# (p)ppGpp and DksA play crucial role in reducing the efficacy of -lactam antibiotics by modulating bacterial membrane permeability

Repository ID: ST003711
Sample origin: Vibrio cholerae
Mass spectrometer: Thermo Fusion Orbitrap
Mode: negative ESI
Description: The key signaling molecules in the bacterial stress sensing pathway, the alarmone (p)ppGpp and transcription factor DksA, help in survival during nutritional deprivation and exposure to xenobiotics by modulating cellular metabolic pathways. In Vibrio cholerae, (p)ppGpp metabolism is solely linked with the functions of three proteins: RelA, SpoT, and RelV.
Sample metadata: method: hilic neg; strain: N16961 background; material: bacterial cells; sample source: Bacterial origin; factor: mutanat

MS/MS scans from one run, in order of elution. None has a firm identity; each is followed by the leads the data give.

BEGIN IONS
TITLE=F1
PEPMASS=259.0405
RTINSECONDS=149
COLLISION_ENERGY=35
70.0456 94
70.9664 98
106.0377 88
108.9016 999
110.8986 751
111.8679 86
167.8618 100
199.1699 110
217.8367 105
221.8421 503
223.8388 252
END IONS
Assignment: Reads as inorganic or metal-containing ion.

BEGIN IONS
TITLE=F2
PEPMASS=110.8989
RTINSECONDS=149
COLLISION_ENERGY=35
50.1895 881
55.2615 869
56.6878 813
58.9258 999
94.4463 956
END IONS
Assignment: Reads as inorganic or metal-containing ion. A better scan would help confirm this. The spectrum may be mixed.

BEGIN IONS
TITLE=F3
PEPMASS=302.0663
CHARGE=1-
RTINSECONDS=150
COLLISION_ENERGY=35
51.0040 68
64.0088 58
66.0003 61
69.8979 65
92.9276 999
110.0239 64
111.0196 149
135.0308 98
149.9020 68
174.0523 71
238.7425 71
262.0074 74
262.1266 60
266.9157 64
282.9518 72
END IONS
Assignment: Ion formula probably C10H13ClN5O4-. This ion alone may not settle the call. Much of the strong signal is not assigned to this ion.

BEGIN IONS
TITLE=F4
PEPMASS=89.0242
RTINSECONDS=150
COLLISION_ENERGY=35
71.0135 42 C3H3O2-
87.0085 26
89.0241 999 C3H5O3- (precursor)
END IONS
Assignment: C3H5O3-; most likely C3H6O3 as [M-H]-. No structure assigned.
Candidates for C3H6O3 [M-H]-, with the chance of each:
  Lactic acid, CC(O)C(=O)O 36%
  Dihydroxyacetone, O=C(CO)CO 8%
  something else 56%

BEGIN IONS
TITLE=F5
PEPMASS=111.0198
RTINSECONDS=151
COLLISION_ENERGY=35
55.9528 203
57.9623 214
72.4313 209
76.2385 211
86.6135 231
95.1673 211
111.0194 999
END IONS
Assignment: Composition C4H3N2O2-; not identified further. Possibly formed in the source. Much of the strong signal is not assigned to this ion.

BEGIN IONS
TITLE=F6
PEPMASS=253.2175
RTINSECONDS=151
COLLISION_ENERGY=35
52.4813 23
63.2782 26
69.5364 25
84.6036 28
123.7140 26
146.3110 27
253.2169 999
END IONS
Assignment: Ion formula probably C16H29O2-. A better scan would help confirm this.

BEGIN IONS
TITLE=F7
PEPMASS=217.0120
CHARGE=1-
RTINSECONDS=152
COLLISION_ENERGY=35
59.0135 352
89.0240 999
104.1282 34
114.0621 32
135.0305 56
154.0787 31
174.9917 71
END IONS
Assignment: Tentative formulas, best first: C4H10O8P- 0.91. Assuming C4H10O8P-: peaks explained: 89.0240 C3H5O3-, 59.0135 C2H3O2-.

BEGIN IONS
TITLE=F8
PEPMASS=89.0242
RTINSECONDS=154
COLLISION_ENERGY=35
58.9213 9
62.9877 8
66.9219 9
71.0136 59 C3H3O2-
87.0082 31
89.0241 999 C3H5O3- (precursor)
END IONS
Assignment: C3H5O3-; most likely C3H6O3 as [M-H]-. No structure assigned.
Candidates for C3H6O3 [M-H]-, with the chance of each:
  Dihydroxyacetone, O=C(CO)CO 26%
  Lactic acid, CC(O)C(=O)O 4%
  1,1-dihydroxypropan-2-one, CC(=O)C(O)O 3%
  something else 67%
